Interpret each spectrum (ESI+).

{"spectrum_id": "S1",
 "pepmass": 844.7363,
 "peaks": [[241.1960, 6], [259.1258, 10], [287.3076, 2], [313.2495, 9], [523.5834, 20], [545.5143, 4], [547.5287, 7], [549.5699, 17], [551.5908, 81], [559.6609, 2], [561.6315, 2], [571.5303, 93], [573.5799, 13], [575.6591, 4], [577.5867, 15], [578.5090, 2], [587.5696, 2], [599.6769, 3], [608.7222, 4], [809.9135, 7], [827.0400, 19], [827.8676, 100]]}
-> Best ion formula, uncertain: C53H98NO6+. Much of the strong signal is not assigned to this ion. Observed at 1644 s.

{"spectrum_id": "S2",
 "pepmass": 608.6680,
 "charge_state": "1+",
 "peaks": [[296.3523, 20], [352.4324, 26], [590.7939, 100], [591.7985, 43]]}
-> Reads as inorganic or metal-containing ion. Observed at 1647 s.

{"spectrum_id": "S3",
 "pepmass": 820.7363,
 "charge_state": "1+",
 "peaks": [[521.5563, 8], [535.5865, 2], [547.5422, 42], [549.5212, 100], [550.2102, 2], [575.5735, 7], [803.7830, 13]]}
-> Likely formula C51H94O6 ([M+NH4]+, ion C51H98NO6+). Class: Glycerolipids. Observed at 1645 s.
Peak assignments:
547.5422: C37H71O2+
549.5212: C36H69O3+
575.5735: C39H75O2+

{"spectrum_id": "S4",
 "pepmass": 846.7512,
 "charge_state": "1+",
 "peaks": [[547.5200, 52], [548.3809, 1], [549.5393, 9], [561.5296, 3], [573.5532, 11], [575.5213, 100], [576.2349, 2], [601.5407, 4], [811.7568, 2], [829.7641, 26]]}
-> Best ion formula, uncertain: C53H100NO6+. Observed at 1647 s.
Peak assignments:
575.5213: C34H71O6+

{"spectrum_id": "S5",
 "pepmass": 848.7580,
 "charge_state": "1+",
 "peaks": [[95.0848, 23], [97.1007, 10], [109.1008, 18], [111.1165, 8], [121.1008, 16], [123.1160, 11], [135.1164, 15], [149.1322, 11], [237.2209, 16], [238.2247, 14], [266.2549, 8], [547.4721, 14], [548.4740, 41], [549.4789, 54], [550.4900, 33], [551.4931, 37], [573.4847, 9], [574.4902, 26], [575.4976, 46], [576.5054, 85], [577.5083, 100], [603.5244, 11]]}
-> Small ions: 149.1322 C11H17+, 135.1164 C10H15+, 123.1160 C9H15+, 121.1008 C9H13+, 111.1165 C8H15+, 109.1008 C8H13+, 97.1007 C7H13+, 95.0848 C7H11+. No confident formula. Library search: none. Observed at 1651 s.

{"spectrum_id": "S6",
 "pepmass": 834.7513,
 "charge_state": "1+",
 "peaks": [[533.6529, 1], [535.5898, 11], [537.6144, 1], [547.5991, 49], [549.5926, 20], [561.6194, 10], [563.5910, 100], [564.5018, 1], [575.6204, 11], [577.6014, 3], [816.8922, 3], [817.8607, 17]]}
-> Best ion formula, uncertain: C52H100NO6+. A better scan would help confirm this. Much of the strong signal is not assigned to this ion. Observed at 1652 s.

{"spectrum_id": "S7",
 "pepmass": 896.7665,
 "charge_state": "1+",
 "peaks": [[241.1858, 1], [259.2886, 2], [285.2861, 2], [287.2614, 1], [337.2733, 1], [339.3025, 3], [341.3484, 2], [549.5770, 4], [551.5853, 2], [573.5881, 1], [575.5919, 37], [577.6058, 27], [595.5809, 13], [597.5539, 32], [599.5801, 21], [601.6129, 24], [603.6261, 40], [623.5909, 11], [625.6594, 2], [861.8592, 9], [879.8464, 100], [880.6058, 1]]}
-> Best ion formula, uncertain: C57H102NO6+. Observed at 1648 s.

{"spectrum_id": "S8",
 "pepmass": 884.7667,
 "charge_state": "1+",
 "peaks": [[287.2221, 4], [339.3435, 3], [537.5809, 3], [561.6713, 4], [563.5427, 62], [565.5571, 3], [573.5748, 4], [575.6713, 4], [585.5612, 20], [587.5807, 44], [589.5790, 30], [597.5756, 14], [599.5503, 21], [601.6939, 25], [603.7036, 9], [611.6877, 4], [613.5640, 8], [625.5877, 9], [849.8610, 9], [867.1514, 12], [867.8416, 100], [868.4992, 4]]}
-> Best ion formula, uncertain: C56H102NO6+. Observed at 1649 s.

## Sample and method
Source given for the study: soil microbial community
MS platform: LTQ Orbitrap Velos Pro
Study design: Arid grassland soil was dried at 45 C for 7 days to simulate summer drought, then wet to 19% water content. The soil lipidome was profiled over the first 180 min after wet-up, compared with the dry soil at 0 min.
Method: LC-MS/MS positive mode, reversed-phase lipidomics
Time: 20 min after wet-up
Treatment: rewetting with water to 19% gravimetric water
Material: arid grassland soil
Dataset: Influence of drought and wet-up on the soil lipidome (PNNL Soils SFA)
Keywords: soil lipidomics, drought, wet-up
